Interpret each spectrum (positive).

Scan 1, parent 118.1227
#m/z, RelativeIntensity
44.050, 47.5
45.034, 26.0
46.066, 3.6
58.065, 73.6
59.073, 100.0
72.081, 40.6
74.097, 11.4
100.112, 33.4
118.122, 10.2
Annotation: Precursor loses H2O to 100.112, C2H6O to 72.081. Assigned ions: 100.112 C6H14N+, 72.081 C4H10N+, 58.065 C3H8N+, 45.034 C2H5O+, 44.050 C2H6N+. Likely N,N-Diethylethanolamine, CCN(CC)CCO (C6H15NO, [M+H]+). It comes off at 3243 s.
Ranked candidates for C6H15NO [M+H]+: N,N-Diethylethanolamine, CCN(CC)CCO (0.80); something else (0.20)

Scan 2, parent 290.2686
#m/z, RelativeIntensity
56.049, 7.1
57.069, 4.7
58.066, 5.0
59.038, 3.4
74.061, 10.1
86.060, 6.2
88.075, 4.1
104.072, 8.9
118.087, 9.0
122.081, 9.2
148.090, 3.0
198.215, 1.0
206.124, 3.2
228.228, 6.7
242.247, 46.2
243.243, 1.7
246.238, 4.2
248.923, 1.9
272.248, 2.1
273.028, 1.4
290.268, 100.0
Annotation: Peaks explained: 242.247 C15H32NO+, 122.081 C4H12NO3+. [M+H]+ of C16H35NO3; a weak lead is N,N-bis(2-hydroxyethyl)dodecan-1-amine oxide, CCCCCCCCCCCC[N+]([O-])(CCO)CCO or something close to it. It comes off at 3246 s.
Ranked candidates for C16H35NO3 [M+H]+: N,N-bis(2-hydroxyethyl)dodecan-1-amine oxide, CCCCCCCCCCCC[N+]([O-])(CCO)CCO (0.29); something else (0.71)

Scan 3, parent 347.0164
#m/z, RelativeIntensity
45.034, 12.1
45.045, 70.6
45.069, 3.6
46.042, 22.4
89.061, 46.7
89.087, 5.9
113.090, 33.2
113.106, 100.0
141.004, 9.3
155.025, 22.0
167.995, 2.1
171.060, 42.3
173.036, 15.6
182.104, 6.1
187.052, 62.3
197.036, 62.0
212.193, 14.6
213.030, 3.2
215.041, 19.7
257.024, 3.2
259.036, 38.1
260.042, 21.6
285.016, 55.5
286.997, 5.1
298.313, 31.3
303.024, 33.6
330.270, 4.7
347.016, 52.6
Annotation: Low-mass fragments fit 113.106 C6H13N2+, 45.034 C2H5O+. It comes off at 3251 s.

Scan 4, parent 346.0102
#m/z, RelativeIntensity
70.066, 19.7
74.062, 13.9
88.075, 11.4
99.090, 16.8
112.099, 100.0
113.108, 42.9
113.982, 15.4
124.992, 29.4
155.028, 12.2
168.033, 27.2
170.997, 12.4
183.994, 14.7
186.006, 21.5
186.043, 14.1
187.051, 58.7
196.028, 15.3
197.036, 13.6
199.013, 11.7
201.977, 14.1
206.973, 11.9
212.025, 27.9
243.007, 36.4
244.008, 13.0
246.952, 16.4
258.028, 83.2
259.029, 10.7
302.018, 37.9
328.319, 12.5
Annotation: Low-mass fragments fit 113.108 C6H13N2+, 88.075 C4H10NO+, 70.066 C4H8N+. Possible markers: 70.066 (proline immonium). It comes off at 3254 s.

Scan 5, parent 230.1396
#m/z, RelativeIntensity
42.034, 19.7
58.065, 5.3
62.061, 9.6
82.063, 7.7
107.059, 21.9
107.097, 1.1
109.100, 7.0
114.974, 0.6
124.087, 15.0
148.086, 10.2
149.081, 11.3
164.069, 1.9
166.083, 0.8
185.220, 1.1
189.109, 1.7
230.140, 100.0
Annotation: Ion formula C12H16N5+; adduct and structure open. This scan alone may not settle the call. It comes off at 3256 s.

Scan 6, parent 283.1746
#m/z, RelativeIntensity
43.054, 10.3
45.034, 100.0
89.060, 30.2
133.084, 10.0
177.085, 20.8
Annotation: Main product ions: 89.060 C4H9O2+, 45.034 C2H5O+. Tentatively Hexaethylene glycol, OCCOCCOCCOCCOCCOCCO (C12H26O7, [M+H]+). It comes off at 3264 s.
Ranked candidates for C12H26O7 [M+H]+: Hexaethylene glycol, OCCOCCOCCOCCOCCOCCO (0.69); something else (0.31)

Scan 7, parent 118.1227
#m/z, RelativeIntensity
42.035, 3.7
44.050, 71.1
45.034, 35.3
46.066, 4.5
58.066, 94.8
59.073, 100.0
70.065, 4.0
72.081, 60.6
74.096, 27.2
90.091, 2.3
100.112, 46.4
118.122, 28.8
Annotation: Precursor loses H2O to 100.112, C2H6O to 72.081. Fragments: 100.112 C6H14N+, 72.081 C4H10N+, 58.066 C3H8N+, 44.050 C2H6N+. Likely N,N-Diethylethanolamine, CCN(CC)CCO (C6H15NO, [M+H]+). It comes off at 3274 s.
Ranked candidates for C6H15NO [M+H]+: N,N-Diethylethanolamine, CCN(CC)CCO (0.80); something else (0.20)

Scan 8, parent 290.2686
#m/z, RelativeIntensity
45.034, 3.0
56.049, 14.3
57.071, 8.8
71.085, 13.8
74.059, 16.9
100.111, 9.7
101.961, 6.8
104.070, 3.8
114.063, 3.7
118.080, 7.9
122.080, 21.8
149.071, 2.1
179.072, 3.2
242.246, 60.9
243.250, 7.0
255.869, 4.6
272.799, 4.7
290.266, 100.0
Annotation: Ion formula C16H36NO3+; adduct and structure open. This scan alone may not settle the call. It comes off at 3277 s.

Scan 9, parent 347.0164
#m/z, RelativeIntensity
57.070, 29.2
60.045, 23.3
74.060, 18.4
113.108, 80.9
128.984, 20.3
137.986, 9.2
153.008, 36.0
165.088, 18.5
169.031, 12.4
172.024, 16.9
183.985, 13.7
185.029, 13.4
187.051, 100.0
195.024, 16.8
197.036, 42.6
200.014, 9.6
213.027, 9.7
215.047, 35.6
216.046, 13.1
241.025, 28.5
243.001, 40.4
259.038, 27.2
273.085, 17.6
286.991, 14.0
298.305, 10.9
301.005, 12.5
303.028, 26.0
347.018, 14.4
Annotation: Low-mass fragments fit 74.060 C3H8NO+, 60.045 C2H6NO+, 57.070 C4H9+. It comes off at 3287 s.

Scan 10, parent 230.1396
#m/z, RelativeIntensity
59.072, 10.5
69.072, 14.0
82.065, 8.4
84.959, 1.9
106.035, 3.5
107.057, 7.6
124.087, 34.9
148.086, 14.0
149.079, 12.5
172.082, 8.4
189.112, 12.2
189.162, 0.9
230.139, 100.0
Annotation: Ion formula C12H16N5+; adduct and structure open. This scan alone may not settle the call. It comes off at 3289 s.

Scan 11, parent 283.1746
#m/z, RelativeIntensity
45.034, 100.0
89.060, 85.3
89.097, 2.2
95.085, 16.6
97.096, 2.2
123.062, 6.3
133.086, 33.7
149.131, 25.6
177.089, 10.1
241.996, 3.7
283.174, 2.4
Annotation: Tentatively Hexaethylene glycol, OCCOCCOCCOCCOCCOCCO (C12H26O7, [M+H]+). It comes off at 3296 s.
Ranked candidates for C12H26O7 [M+H]+: Hexaethylene glycol, OCCOCCOCCOCCOCCOCCO (0.68); something else (0.32)

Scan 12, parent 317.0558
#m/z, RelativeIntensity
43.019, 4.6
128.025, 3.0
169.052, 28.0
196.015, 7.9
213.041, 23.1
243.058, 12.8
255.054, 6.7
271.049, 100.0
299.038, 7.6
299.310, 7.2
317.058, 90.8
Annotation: Precursor loses CH2O2 to 271.049. Formula candidates: C10H13N4O6S+ 0.16; C12H15Cl2N4O2+ 0.09. It comes off at 3297 s.

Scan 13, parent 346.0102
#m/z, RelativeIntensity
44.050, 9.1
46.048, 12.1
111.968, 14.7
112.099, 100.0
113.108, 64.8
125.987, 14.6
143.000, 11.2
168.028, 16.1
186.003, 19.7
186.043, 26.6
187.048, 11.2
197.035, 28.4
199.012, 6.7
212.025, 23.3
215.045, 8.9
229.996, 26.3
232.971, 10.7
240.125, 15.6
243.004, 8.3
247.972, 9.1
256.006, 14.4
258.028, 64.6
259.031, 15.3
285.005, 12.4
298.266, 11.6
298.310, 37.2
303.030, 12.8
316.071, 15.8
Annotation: Low-mass fragments fit 113.108 C6H13N2+, 44.050 C2H6N+. It comes off at 3302 s.

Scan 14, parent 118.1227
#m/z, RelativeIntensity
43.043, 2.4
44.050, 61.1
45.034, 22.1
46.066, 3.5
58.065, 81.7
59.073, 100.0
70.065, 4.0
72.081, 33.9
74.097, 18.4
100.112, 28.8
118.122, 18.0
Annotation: Precursor loses H2O to 100.112, C2H6O to 72.081. Main product ions: 100.112 C6H14N+, 72.081 C4H10N+, 58.065 C3H8N+, 44.050 C2H6N+. Likely N,N-Diethylethanolamine, CCN(CC)CCO (C6H15NO, [M+H]+). It comes off at 3306 s.
Ranked candidates for C6H15NO [M+H]+: N,N-Diethylethanolamine, CCN(CC)CCO (0.80); something else (0.20)

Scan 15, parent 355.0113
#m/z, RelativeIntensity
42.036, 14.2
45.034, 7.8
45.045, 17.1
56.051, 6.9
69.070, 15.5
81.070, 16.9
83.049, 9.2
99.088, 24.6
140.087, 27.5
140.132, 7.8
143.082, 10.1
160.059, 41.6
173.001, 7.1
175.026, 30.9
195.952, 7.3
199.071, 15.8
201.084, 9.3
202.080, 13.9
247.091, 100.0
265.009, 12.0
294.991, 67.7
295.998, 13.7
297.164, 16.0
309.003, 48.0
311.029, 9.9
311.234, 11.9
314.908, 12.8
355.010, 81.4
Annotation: Precursor loses C2H4O2 to 294.991. Fragments: 294.991 C13H6ClF2N2S+, 265.009 C13H10ClO2S+. Tentative composition C15H10ClF2N2O2S+. It comes off at 3309 s.

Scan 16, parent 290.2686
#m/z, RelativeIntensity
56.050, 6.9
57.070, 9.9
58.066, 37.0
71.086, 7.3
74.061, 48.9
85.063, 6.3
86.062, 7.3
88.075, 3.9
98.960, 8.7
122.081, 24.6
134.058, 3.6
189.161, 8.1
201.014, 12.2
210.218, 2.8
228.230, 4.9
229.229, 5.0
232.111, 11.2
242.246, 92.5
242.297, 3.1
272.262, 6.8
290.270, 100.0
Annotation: Ion formula C16H36NO3+; adduct and structure open. This scan alone may not settle the call. It comes off at 3309 s.

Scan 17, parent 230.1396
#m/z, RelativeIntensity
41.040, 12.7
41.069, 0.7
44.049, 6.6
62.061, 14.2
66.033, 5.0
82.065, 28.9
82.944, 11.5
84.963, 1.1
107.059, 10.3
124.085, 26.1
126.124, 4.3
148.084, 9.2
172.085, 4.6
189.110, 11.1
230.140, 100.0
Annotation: Ion formula C12H16N5+; adduct and structure open. This scan alone may not settle the call. It comes off at 3322 s.

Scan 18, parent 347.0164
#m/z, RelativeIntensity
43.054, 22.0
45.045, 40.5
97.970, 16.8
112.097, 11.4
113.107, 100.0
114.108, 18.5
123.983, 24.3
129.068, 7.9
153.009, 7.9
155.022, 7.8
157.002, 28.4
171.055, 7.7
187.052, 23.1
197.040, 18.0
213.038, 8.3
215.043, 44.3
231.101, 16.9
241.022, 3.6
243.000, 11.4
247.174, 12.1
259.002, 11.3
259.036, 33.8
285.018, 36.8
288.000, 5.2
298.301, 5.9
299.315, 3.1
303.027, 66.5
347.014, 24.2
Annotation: Precursor loses CO2 to 303.027. Low-mass fragments fit 113.107 C6H13N2+, 43.054 C3H7+. It comes off at 3324 s.

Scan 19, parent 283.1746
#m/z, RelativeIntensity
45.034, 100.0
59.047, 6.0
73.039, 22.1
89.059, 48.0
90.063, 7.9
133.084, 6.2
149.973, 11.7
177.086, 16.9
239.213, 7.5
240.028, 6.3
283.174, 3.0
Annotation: Likely formula C12H26O7 ([M+H]+, ion C12H27O7+). This scan alone may not settle the call. It comes off at 3329 s.
Ranked candidates for C12H26O7 [M+H]+: Hexaethylene glycol, OCCOCCOCCOCCOCCOCCO (0.15); something else (0.85)

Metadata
Organism: Homo sapiens
MS platform: 6545 Q-TOF LC/MS
Study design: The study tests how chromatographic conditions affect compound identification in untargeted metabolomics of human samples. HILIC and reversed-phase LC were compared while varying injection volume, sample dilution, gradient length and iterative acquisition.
Dose: 2 uL injection
Study: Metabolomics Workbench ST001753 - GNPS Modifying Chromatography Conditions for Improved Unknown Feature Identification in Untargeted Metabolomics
